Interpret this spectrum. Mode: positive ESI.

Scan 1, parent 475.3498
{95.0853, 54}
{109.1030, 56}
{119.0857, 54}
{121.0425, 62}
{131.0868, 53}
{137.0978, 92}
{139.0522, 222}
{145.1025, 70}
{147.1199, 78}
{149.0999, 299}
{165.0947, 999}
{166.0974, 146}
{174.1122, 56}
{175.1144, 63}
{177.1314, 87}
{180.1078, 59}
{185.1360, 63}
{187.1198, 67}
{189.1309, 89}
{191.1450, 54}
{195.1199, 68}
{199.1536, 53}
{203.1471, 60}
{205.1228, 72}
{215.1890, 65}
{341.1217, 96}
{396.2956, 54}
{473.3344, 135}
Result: Fragments with one fitting formula: 119.0857 C9H11+, 95.0853 C7H11+. Observed at 8.1 min.

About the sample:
Listed for the study as a whole: Homo sapiens, Rattus norvegicus
Acquired on: maXis
Preparation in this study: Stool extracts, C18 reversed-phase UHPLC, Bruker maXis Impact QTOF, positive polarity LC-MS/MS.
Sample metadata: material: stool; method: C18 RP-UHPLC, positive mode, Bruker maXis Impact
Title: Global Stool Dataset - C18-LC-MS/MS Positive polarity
Keywords: Stool
Accession: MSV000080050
